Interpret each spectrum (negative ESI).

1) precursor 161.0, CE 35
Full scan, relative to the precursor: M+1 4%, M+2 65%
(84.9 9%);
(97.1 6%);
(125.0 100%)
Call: Best ion formula, uncertain: C6H3Cl2O-. This scan alone may not settle the call. Eluted at 2333 s.

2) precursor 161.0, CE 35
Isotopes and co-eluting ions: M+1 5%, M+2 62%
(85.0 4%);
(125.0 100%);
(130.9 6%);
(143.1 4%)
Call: Best ion formula, uncertain: C6H3Cl2O-. This scan alone may not settle the call. Eluted at 2334 s.

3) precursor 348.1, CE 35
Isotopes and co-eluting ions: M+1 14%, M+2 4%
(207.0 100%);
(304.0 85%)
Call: [M-H]- of C16H19N3O4S; a weak lead is Ampicillin, CC1(C)SC2C(NC(=O)C(N)c3ccccc3)C(=O)N2C1C(=O)O or something close to it. This scan alone may not settle the call. Estimated probability 0.54. Eluted at 2327 s.
Possible structures for C16H19N3O4S [M-H]- (probability): Ampicillin, CC1(C)SC2C(NC(=O)C(N)c3ccccc3)C(=O)N2C1C(=O)O: 0.54; Penicillin T, CC1(C)SC2C(NC(=O)Cc3ccc(N)cc3)C(=O)N2C1C(=O)O: 0.03; other: 0.43

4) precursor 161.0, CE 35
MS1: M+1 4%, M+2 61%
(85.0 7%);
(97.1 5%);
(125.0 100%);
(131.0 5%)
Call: Best ion formula, uncertain: C6H3Cl2O-. This scan alone may not settle the call. Eluted at 2330 s.

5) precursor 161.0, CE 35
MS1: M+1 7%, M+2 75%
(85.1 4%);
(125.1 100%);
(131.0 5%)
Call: Best ion formula, uncertain: C6H3Cl2O-. This scan alone may not settle the call. Eluted at 2331 s.

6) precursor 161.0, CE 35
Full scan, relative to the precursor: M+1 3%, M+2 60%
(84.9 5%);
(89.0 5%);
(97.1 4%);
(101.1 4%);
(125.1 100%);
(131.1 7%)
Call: Best ion formula, uncertain: C6H3Cl2O-. This scan alone may not settle the call. Eluted at 2326 s.

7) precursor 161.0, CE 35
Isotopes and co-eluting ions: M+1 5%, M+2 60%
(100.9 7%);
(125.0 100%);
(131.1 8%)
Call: Best ion formula, uncertain: C6H3Cl2O-. This scan alone may not settle the call. Eluted at 2328 s.

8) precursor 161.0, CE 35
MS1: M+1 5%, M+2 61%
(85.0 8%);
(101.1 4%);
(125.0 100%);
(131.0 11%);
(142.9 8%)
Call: Best ion formula, uncertain: C6H3Cl2O-. This scan alone may not settle the call. Eluted at 2324 s.

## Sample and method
Listed for the study as a whole: Jatropha curcas, blank sample
Mass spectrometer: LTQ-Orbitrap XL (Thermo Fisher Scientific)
Run details: dev stage: stage 1 (female flower-buds); isolate: KDRI2022_SE15_JC0001; organism: Jatropha curcas; tissue: fruit
Study: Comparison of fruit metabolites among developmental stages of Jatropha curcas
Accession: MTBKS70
